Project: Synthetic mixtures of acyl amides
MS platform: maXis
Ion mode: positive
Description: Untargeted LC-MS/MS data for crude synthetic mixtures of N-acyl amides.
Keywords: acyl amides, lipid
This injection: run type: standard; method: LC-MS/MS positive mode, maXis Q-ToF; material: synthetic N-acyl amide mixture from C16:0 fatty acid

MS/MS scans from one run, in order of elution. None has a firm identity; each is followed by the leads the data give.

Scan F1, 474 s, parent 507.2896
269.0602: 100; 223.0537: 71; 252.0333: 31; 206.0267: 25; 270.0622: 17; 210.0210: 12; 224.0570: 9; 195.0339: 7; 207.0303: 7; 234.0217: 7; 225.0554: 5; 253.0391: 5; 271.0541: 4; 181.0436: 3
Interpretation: Ion formula probably C27H43N2O5S+.

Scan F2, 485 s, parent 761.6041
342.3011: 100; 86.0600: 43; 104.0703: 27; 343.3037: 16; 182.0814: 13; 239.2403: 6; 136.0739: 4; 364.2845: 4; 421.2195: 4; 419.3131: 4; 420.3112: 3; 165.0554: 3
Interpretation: Fragments with one fitting formula: 104.0703 C4H10NO2+, 86.0600 C4H8NO+. Formula: undetermined. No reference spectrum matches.

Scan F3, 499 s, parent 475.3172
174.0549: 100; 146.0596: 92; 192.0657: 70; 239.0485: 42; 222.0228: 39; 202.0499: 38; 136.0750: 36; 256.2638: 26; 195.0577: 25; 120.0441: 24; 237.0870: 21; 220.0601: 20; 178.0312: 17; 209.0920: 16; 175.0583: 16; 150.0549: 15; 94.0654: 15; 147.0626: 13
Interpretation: Ion C27H43N2O5+, likely [M+H]+ of C27H42N2O5; structure open.
Chance of each structure for C27H42N2O5 [M+H]+: CCCCCCCCCCCCCCCC(=O)NC(CC(=O)c1ccccc1NC=O)C(=O)O (in silico) (20%); other (80%)
Peak formulas, by exact mass: 94.0654 = C6H8N+; 120.0441 = C7H6NO+; 136.0750 = C8H10NO+; 146.0596 = C9H8NO+; 150.0549 = C8H8NO2+; 174.0549 = C10H8NO2+; 192.0657 = C10H10NO3+; 202.0499 = C11H8NO3+; 209.0920 = C10H13N2O3+; 220.0601 = C11H10NO4+; 237.0870 = C11H13N2O4+; 256.2638 = C16H34NO+

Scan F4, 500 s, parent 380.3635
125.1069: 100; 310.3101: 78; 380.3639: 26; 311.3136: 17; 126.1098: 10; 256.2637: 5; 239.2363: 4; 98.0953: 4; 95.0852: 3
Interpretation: Fragments with one fitting formula: 125.1069 C7H13N2+. Candidate ion formulas, none certain: C23H46N3O+ (61% of fragment height). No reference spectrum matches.

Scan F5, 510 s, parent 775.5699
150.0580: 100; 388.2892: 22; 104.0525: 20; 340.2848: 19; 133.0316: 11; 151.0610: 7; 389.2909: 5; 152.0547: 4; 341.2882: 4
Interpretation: Likely Met-C16:0, CCCCCCCCCCCCCCCC(=O)NC(CCSC)C(=O)O or a close isomer (C21H41NO3S, [2M+H]+). Class: Carboxylic acids and derivatives. Another ion of the same compound would help confirm this.
Peak formulas, by exact mass: 104.0525 = C4H10NS+; 133.0316 = C5H9O2S+; 150.0580 = C5H12NO2S+; 340.2848 = C20H38NO3+; 388.2892 = C24H40N2S+•

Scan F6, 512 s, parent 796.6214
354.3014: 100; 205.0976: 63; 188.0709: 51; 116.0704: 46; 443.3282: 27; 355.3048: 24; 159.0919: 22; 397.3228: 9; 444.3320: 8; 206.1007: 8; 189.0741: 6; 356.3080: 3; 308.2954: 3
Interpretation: Fragments with one fitting formula: 159.0919 C10H11N2+, 116.0704 C5H10NO2+. Often a marker: 159.0919 (tryptophan immonium); isomers are possible. Formula: undetermined. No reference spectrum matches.

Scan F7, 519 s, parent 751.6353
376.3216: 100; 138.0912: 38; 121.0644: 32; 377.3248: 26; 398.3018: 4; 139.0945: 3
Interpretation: The ion at 376.3216 would be the monomer if this is a proton-bound dimer. Fragments with one fitting formula: 138.0912 C8H12NO+, 121.0644 C8H9O+. Candidate ion formulas, none certain: C41H88N2O7P+ (90% of fragment height). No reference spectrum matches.

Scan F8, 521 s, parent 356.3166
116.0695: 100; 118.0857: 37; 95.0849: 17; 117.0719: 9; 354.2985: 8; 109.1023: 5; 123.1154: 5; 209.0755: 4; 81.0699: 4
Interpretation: Fragments with one fitting formula: 118.0857 C5H12NO2+, 95.0849 C7H11+. Formula: undetermined. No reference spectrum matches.

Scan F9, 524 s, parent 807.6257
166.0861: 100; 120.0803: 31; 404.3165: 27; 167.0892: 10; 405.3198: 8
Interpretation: Likely Phe-C16:0, CCCCCCCCCCCCCCCC(=O)NC(Cc1ccccc1)C(=O)O or a close isomer (C25H41NO3, [2M+H]+). Class: Carboxylic acids and derivatives. Another ion of the same compound would help confirm this.
Peak formulas, by exact mass: 120.0803 = C8H10N+; 166.0861 = C9H12NO2+; 404.3165 = C25H42NO3+

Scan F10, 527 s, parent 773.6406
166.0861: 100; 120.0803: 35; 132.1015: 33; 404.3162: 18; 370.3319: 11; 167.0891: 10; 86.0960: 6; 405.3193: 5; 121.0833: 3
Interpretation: Fragments with one fitting formula: 132.1015 C6H14NO2+, 120.0803 C8H10N+, 86.0960 C5H12N+. Often a marker: 120.0803 (phenylalanine immonium); isomers are possible. Formula: undetermined. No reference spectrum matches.

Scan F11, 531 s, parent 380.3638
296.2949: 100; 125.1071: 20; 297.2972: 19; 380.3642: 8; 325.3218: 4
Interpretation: Candidate ion formulas, none certain: C23H46N3O+ (67% of fragment height). Top candidate: [M+H]+ of C23H45N3O. Under C23H46N3O+: fragment formulas: 325.3218 C20H41N2O+, 296.2949 C19H38NO+, 125.1071 C7H13N2+. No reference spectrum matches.

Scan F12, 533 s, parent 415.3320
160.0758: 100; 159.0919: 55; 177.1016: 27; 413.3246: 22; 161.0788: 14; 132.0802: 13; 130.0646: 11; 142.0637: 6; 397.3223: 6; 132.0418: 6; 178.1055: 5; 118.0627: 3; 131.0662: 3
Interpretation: [M+H]+ of C26H42N2O2; a weak lead is C16 0 N-Acyl Serotonin, CCCCCCCCCCCCCCCC(=O)NCCc1c[nH]c2ccc(O)cc12 or something close to it.
Chance of each structure for C26H42N2O2 [M+H]+: C16 0 N-Acyl Serotonin, CCCCCCCCCCCCCCCC(=O)NCCc1c[nH]c2ccc(O)cc12 (53%); N-[2-(1-hydroxyindol-3-yl)ethyl]hexadecanamide, CCCCCCCCCCCCCCCC(=O)NCCc1cn(O)c2ccccc12 (6%); other (41%)
Peak formulas, by exact mass: 130.0646 = C9H8N+; 132.0802 = C9H10N+; 159.0919 = C10H11N2+; 160.0758 = C10H10NO+; 177.1016 = C10H13N2O+

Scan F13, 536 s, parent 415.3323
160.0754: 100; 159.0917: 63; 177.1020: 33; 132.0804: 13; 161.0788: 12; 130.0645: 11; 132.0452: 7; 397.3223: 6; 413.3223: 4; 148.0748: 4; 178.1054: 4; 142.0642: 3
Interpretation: [M+H]+ of C26H42N2O2; a weak lead is C16 0 N-Acyl Serotonin, CCCCCCCCCCCCCCCC(=O)NCCc1c[nH]c2ccc(O)cc12 or something close to it. Class: Indoles and derivatives.
Chance of each structure for C26H42N2O2 [M+H]+: C16 0 N-Acyl Serotonin, CCCCCCCCCCCCCCCC(=O)NCCc1c[nH]c2ccc(O)cc12 (54%); N-[2-(1-hydroxyindol-3-yl)ethyl]hexadecanamide, CCCCCCCCCCCCCCCC(=O)NCCc1cn(O)c2ccccc12 (6%); other (40%)
Peak formulas, by exact mass: 130.0645 = C9H8N+; 132.0804 = C9H10N+; 148.0748 = C9H10NO+; 159.0917 = C10H11N2+; 160.0754 = C10H10NO+; 177.1020 = C10H13N2O+

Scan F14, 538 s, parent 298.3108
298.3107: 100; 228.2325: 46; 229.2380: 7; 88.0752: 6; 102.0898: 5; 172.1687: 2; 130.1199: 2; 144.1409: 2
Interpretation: Ion C19H40NO+, likely [M+H]+ of C19H39NO; structure open. Class: Fatty Acyls.
Chance of each structure for C19H39NO [M+H]+: amylamine-C14:0, CCCCCCCCCCCCCC(=O)NCCCCC (18%); CCCCCCCCCCCCCC(=O)NCC(C)CC (in silico) (10%); 3-methylbutan-1-amine tetradecanoyl chloride, CCCCCCCCCCCCCC(=O)NCCC(C)C (4%); other (68%)
Peak formulas, by exact mass: 88.0752 = C4H10NO+; 172.1687 = C10H22NO+ (C9H18 lost); 228.2325 = C14H30NO+ (C5H10 lost); 298.3107 = C19H40NO+ precursor

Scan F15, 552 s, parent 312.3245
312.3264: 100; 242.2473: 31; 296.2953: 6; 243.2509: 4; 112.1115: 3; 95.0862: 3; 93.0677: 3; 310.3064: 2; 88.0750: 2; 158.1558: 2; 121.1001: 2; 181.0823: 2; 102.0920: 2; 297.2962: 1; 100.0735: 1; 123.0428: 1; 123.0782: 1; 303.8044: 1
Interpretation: Fragments with one fitting formula: 112.1115 C7H14N+, 88.0750 C4H10NO+. Formula: undetermined. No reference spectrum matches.

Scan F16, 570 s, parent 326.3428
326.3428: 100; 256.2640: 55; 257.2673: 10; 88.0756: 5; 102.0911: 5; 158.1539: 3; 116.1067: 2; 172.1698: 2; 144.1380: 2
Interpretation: Composition C21H44NO+; not identified further.

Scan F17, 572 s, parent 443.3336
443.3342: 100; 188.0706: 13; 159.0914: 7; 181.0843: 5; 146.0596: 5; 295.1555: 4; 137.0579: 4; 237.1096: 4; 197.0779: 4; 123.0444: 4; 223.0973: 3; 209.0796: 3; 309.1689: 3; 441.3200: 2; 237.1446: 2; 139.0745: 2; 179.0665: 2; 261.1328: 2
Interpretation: Fragments with one fitting formula: 159.0914 C10H11N2+, 123.0444 C7H7O2+. Often a marker: 159.0914 (tryptophan immonium); isomers are possible. Formula: undetermined. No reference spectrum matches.

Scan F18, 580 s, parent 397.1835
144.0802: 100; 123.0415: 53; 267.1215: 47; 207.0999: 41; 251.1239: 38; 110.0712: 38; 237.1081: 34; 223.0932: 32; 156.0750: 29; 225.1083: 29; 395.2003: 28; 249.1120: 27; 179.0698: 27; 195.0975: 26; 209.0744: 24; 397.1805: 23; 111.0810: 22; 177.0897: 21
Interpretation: Mass differences fit C6H10O4 to 251.1239. Fragments with one fitting formula: 144.0802 C10H10N+, 110.0712 C5H8N3+. Often a marker: 110.0712 (histidine immonium); isomers are possible. Candidate ion formulas, none certain: C16H25N6O6+ (86% of fragment height). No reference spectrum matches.

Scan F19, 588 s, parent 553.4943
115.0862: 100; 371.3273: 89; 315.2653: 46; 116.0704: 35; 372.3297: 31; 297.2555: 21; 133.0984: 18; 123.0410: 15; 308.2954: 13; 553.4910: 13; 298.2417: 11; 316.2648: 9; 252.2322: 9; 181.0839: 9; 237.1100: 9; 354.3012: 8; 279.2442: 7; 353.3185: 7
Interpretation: Ion C33H65N2O4+, likely [M+H]+ of C33H64N2O4; structure open. Class: Carboxylic acids and derivatives.
Chance of each structure for C33H64N2O4 [M+H]+: CCCCCCCCCCCCCCCC(=O)NC(CCCNC(=O)CCCCCCCCCCC)C(=O)O (in silico) (5%); CCCCCCCCCCCCCCCC(=O)N(C(=O)CCCCCCCCCCC)C(CCCN)C(=O)O (in silico) (5%); other (90%)
Peak formulas, by exact mass: 115.0862 = C5H11N2O+; 116.0704 = C5H10NO2+; 252.2322 = C16H30NO+; 371.3273 = C21H43N2O3+ (C12H22O lost); 553.4910 = C33H65N2O4+ precursor

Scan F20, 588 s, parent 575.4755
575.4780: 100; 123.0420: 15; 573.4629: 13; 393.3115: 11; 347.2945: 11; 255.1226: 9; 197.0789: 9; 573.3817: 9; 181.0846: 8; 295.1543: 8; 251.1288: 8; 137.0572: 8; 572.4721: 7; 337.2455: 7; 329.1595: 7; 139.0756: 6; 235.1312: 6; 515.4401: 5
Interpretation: Composition C33H64N2NaO4+; not identified further. Another ion of the same compound would help confirm this.

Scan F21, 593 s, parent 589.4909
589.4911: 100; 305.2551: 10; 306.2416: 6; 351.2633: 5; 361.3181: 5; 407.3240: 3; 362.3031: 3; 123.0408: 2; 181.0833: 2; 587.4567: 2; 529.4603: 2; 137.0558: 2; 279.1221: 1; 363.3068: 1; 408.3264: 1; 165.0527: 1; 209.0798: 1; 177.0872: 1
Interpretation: Ion formula probably C34H66N2NaO4+. Another ion of the same compound would help confirm this.
Peak formulas, by exact mass: 123.0408 = C5H8NaO2+; 137.0558 = C3H9N2O4+; 165.0527 = C7H10NaO3+; 181.0833 = C8H14NaO3+; 209.0798 = C11H13O4+; 305.2551 = C17H34N2NaO+; 306.2416 = C19H32NO2+; 351.2633 = C20H35N2O3+; 361.3181 = C21H42N2NaO+; 407.3240 = C22H44N2NaO3+ (C12H22O lost); 589.4911 = C34H66N2NaO4+ precursor

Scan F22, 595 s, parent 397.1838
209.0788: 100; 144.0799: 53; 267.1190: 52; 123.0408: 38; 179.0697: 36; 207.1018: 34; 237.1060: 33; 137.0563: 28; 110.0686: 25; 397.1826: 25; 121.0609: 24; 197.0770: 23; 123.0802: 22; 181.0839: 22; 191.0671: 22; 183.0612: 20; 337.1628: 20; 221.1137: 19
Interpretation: Ion C18H30NaO8+, likely [M+Na]+ of C18H30O8; structure open.
Peak formulas, by exact mass: 123.0408 = C5H8NaO2+; 123.0802 = C8H11O+; 137.0563 = C6H10NaO2+; 179.0697 = C10H11O3+; 181.0839 = C8H14NaO3+; 191.0671 = C9H12NaO3+; 197.0770 = C8H14NaO4+; 207.1018 = C12H15O3+ (C6H15NaO5 lost); 209.0788 = C9H14NaO4+ (C9H16O4 lost); 221.1137 = C11H18NaO3+ (C7H12O5 lost); 267.1190 = C12H20NaO5+ (C6H10O3 lost); 397.1826 = C18H30NaO8+ precursor

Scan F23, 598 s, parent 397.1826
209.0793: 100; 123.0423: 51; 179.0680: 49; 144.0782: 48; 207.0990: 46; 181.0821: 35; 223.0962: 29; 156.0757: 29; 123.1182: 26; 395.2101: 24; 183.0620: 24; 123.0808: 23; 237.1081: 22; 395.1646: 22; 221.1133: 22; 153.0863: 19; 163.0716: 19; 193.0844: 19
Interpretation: Ion C18H30NaO8+, likely [M+Na]+ of C18H30O8; structure open. This scan alone may not settle the call.
Peak formulas, by exact mass: 123.0423 = C5H8NaO2+; 123.0808 = C8H11O+; 163.0716 = C8H12NaO2+; 179.0680 = C8H12NaO3+; 181.0821 = C8H14NaO3+; 183.0620 = C7H12NaO4+; 207.0990 = C10H16NaO3+ (C8H14O5 lost); 221.1133 = C11H18NaO3+ (C7H12O5 lost); 223.0962 = C12H15O4+ (C6H15NaO4 lost)

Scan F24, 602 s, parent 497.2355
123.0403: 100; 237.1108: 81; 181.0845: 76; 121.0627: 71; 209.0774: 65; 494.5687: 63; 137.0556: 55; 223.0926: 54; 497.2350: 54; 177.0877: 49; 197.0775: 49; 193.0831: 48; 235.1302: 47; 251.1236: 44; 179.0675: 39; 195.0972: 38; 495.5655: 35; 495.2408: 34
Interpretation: Ion formula probably C23H38NaO10+.
Peak formulas, by exact mass: 121.0627 = C6H10NaO+; 177.0877 = C9H14NaO2+; 179.0675 = C8H12NaO3+; 181.0845 = C10H13O3+; 193.0831 = C9H14NaO3+; 197.0775 = C8H14NaO4+; 209.0774 = C9H14NaO4+; 223.0926 = C10H16NaO4+; 235.1302 = C12H20NaO3+; 237.1108 = C13H17O4+; 497.2350 = C23H38NaO10+ precursor

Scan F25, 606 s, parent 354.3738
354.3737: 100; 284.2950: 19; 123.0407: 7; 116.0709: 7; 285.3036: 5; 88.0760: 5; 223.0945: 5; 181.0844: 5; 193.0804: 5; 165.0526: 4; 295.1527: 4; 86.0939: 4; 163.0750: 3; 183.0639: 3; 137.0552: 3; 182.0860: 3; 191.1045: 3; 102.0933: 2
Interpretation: Ion C23H48NO+, likely [M+H]+ of C23H47NO; structure open.
